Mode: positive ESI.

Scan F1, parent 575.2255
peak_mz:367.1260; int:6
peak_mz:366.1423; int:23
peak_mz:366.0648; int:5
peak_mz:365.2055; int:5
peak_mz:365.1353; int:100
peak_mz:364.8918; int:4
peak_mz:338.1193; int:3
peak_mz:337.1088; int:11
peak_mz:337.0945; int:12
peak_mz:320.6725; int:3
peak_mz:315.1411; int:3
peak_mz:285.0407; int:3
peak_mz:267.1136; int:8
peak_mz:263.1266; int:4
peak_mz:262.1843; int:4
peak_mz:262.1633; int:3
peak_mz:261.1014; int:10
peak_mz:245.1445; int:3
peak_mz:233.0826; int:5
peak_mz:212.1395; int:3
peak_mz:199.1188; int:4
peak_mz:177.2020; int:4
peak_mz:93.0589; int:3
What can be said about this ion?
Ion C31H36NaO9+, likely [M+Na]+ of C31H36O9; structure open. This scan alone may not settle the call. Eluted at 3.3 min.
Fragment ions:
  233.0826 C13H13O4+
  337.0945 C16H17O8+
  337.1088 C20H17O5+
  365.2055 C22H30NaO3+

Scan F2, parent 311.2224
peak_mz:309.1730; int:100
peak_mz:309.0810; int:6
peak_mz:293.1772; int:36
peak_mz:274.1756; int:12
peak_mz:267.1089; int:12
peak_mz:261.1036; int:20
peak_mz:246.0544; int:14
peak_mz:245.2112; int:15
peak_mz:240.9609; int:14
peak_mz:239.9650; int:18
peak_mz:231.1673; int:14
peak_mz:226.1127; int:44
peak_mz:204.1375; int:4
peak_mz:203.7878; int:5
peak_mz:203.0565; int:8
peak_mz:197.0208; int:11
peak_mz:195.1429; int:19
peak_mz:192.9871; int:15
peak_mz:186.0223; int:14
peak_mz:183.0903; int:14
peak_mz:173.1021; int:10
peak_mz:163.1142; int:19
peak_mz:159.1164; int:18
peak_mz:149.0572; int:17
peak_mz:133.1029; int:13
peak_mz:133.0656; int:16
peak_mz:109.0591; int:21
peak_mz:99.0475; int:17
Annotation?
Ion formula probably C18H31O4+. This scan alone may not settle the call. Some main peaks are unassigned, so the spectrum may be mixed. Eluted at 3.5 min.

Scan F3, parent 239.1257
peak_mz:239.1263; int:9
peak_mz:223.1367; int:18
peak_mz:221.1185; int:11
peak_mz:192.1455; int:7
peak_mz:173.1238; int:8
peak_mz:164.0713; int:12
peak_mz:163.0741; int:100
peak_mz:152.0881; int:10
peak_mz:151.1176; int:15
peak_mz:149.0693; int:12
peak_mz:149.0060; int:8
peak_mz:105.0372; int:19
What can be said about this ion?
Ion C13H19O4+, likely [M+H]+ of C13H18O4; structure open. Class: Benzene and substituted derivatives. This scan alone may not settle the call. Eluted at 3.5 min.
Fragment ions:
  163.0741 C10H11O2+ (loss of C3H8O2)
  221.1185 C13H17O3+ (loss of H2O)
  239.1263 precursor

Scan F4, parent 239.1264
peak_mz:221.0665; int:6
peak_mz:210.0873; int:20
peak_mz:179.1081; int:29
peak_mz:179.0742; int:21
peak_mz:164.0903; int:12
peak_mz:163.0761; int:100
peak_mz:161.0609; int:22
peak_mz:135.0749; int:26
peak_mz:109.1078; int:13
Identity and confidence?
Ion C13H19O4+, likely [M+H]+ of C13H18O4; structure open. Class: Benzene and substituted derivatives. This scan alone may not settle the call. Eluted at 3.2 min.
Ranked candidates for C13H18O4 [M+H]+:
  1-(2-hydroxypropoxy)propan-2-yl benzoate, CC(O)COCC(C)OC(=O)c1ccccc1: 0.30
  3-(3-hydroxypropoxy)propyl benzoate, O=C(OCCCOCCCO)c1ccccc1: 0.11
  2-(2-hydroxypropoxy)propyl benzoate, CC(O)COC(C)COC(=O)c1ccccc1: 0.05
  1-(1-hydroxypropan-2-yloxy)propan-2-yl benzoate, CC(CO)OCC(C)OC(=O)c1ccccc1: 0.05
  2-(1-hydroxypropan-2-yloxy)propyl benzoate, CC(CO)OC(C)COC(=O)c1ccccc1: 0.03
  something else: 0.46
Fragment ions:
  161.0609 C10H9O2+ (loss of C3H10O2)
  163.0761 C10H11O2+ (loss of C3H8O2)
  179.1081 C11H15O2+ (loss of C2H4O2)

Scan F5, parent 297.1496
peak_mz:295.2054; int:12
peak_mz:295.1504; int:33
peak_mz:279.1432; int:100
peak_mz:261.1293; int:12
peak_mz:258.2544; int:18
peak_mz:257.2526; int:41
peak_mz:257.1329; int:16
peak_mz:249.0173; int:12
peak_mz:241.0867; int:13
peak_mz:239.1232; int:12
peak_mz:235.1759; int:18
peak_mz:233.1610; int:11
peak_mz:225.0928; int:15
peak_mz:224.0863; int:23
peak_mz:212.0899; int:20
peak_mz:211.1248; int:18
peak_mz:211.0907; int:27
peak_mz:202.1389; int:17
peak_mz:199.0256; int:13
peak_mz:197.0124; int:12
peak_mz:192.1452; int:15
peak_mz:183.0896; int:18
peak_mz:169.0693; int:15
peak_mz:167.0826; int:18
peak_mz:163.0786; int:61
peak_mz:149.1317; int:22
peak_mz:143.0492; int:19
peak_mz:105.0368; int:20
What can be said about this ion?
Ion formula probably C19H21O3+. This scan alone may not settle the call. Some main peaks are unassigned, so the spectrum may be mixed. Eluted at 3.4 min.

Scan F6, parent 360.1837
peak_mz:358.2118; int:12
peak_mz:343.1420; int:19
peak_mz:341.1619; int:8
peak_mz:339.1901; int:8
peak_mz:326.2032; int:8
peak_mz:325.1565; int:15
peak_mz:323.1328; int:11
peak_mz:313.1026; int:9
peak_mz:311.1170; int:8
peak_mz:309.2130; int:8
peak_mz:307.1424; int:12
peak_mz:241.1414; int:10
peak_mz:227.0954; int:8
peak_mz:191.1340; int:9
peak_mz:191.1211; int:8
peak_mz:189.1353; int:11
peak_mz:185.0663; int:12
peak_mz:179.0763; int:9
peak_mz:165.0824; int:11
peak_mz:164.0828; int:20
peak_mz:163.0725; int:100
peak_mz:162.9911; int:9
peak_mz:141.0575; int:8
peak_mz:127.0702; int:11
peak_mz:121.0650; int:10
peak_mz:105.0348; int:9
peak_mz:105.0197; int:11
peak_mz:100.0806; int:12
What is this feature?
Ion formula probably C20H26NO5+. This scan alone may not settle the call. Some main peaks are unassigned, so the spectrum may be mixed. Eluted at 3.4 min.

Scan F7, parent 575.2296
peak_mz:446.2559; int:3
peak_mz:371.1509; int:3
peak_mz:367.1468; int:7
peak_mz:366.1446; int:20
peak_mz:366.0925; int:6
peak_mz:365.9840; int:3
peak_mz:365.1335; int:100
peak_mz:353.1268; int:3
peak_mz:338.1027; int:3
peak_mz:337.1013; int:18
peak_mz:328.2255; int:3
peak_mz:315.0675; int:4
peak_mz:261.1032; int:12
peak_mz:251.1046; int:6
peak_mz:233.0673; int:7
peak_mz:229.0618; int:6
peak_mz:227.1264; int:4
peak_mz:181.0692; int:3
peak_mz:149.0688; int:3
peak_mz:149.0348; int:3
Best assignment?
Ion formula probably C31H36NaO9+. This scan alone may not settle the call. Eluted at 3.4 min.
Fragment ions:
  229.0618 C15H10NaO+
  233.0673 C9H13O7+
  337.1013 C18H18NaO5+
  365.1335 C20H22NaO5+

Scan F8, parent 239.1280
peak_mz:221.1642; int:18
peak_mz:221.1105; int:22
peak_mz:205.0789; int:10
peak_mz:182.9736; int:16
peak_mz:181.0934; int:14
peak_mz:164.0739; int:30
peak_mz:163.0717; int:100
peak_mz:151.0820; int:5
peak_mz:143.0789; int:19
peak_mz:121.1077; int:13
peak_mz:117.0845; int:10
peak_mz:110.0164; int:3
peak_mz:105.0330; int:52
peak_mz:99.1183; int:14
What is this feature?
The ion is C13H19O4+. This scan alone may not settle the call. Some main peaks are unassigned, so the spectrum may be mixed. Eluted at 3.4 min.

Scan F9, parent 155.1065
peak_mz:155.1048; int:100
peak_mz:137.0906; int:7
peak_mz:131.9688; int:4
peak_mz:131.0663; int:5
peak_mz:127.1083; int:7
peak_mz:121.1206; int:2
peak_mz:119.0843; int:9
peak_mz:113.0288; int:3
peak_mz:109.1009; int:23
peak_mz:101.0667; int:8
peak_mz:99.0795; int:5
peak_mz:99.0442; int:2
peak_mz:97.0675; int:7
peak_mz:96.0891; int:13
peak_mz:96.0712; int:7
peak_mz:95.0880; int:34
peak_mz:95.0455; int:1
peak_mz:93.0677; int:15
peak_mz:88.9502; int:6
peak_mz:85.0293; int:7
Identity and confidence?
Precursor loses CH2O2 to 109.1009. Small ions: 85.0293 C4H5O2+. No confident formula. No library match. Eluted at 3.5 min.

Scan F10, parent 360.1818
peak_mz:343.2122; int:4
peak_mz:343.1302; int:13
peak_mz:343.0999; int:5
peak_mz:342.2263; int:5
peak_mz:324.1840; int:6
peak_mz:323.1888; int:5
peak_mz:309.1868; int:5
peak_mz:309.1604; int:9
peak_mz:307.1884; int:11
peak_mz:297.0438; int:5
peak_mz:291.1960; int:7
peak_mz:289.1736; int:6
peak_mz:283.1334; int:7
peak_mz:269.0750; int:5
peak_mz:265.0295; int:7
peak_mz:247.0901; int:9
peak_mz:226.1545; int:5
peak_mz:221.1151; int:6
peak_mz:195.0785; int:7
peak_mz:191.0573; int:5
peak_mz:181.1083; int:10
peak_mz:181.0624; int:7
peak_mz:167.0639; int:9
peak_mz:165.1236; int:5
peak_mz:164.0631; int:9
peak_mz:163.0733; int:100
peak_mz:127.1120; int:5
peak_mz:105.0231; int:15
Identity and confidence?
The ion is C20H26NO5+. This scan alone may not settle the call. Some main peaks are unassigned, so the spectrum may be mixed. Eluted at 3.5 min.

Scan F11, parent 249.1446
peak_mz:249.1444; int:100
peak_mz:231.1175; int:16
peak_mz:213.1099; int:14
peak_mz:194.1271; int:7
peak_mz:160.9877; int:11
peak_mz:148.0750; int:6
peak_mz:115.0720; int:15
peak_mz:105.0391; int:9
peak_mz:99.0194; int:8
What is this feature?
Ion formula probably C13H22NaO3+. Another ion of the same compound would help confirm this. Eluted at 3.4 min.

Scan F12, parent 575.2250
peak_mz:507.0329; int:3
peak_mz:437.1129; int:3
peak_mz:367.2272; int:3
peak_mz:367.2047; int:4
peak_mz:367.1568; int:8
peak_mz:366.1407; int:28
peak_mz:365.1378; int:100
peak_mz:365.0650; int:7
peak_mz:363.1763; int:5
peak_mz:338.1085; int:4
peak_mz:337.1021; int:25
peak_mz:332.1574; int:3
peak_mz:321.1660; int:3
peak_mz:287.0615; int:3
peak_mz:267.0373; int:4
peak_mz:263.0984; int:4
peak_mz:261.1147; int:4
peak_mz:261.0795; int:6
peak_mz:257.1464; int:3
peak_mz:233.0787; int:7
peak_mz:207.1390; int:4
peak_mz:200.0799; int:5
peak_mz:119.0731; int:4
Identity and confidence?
Ion C31H36NaO9+, likely [M+Na]+ of C31H36O9; structure open. This scan alone may not settle the call. Eluted at 3.4 min.
Fragment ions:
  261.1147 C15H17O4+
  337.1021 C18H18NaO5+
  363.1763 C18H28NaO6+
  367.1568 C22H23O5+

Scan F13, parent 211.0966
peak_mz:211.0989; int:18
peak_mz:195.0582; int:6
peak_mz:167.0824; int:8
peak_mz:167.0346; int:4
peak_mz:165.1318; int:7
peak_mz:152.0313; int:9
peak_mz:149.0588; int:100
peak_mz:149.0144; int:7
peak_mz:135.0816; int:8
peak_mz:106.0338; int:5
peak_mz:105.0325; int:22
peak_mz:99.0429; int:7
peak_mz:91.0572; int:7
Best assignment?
Ion formula probably C11H15O4+. Eluted at 3.2 min.
Ranked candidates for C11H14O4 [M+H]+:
  2-(2-Hydroxyethoxy)ethyl benzoate, O=C(OCCOCCO)c1ccccc1: 0.36
  something else: 0.64
Fragment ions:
  99.0429 C5H7O2+
  105.0325 C7H5O+
  135.0816 C9H11O+ (loss of C2H4O3)
  149.0588 C9H9O2+ (loss of C2H6O2)
  211.0989 precursor

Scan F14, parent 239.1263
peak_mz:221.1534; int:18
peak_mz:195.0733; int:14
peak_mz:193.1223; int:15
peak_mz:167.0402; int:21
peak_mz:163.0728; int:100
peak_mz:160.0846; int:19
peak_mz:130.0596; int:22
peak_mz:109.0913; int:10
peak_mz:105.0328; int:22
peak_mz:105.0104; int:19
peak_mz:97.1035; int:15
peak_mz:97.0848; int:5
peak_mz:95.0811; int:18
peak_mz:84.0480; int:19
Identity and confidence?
The ion is C13H19O4+. This scan alone may not settle the call. Some main peaks are unassigned, so the spectrum may be mixed. Eluted at 3.4 min.

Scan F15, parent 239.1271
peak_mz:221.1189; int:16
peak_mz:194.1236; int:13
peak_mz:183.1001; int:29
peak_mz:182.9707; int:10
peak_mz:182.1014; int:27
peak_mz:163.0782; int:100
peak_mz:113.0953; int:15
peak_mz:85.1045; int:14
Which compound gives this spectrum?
The ion is C13H19O4+. This scan alone may not settle the call. Some main peaks are unassigned, so the spectrum may be mixed. Eluted at 3.5 min.

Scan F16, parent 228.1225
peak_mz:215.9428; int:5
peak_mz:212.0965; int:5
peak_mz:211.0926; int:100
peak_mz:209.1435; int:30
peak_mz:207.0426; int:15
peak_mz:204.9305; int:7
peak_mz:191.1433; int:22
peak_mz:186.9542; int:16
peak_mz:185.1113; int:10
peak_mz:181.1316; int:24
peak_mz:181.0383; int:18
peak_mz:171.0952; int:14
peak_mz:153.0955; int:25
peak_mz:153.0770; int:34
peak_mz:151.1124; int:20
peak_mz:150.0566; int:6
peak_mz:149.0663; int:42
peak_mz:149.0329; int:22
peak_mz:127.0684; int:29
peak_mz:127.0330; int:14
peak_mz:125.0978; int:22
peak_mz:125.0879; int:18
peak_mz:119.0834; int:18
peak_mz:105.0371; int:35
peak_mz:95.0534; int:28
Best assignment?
Ion formula probably C11H18NO4+. Some main peaks are unassigned, so the spectrum may be mixed. Eluted at 3.4 min.

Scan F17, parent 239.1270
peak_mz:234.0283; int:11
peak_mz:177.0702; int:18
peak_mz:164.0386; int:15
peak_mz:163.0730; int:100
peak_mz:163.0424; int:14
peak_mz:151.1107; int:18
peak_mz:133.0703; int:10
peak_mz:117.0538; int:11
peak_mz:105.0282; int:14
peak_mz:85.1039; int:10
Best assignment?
The ion is C13H19O4+. This scan alone may not settle the call. Some main peaks are unassigned, so the spectrum may be mixed. Eluted at 3.5 min.

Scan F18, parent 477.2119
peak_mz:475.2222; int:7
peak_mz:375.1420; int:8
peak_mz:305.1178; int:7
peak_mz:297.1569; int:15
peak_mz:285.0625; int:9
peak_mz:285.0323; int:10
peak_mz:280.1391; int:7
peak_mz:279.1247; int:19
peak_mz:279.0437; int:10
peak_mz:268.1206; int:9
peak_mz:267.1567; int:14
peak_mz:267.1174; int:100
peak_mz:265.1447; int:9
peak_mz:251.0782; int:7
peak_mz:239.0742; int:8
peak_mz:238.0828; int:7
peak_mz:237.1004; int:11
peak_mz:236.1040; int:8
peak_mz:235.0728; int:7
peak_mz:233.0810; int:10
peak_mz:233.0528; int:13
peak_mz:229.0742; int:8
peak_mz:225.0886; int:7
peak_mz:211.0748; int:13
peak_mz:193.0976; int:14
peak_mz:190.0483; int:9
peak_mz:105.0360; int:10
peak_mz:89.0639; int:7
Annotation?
The ion is C25H33O9+. This scan alone may not settle the call. Some main peaks are unassigned, so the spectrum may be mixed. Eluted at 3.3 min.

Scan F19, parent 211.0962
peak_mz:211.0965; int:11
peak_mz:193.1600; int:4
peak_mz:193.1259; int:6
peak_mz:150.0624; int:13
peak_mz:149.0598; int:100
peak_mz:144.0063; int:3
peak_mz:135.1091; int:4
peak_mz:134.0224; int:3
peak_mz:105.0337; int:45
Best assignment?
Likely 2-(2-Hydroxyethoxy)ethyl benzoate, O=C(OCCOCCO)c1ccccc1 (C11H14O4, [M+H]+). Class: Benzene and substituted derivatives. This scan alone may not settle the call. Eluted at 3.6 min.
Ranked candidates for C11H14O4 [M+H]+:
  2-(2-Hydroxyethoxy)ethyl benzoate, O=C(OCCOCCO)c1ccccc1: 0.74
  something else: 0.26
Fragment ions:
  105.0337 C7H5O+ benzoyl
  149.0598 C9H9O2+ (piece *CCOC(=O)c1ccccc1)
  211.0965 precursor

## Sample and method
Organism or sample type: Homo sapiens
Acquired on: maXis
Method: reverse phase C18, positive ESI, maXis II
Extract: 80% methanol
Treatment: decomposition of donor body outdoors
Material: skin swab
Clinical group: deceased
Project: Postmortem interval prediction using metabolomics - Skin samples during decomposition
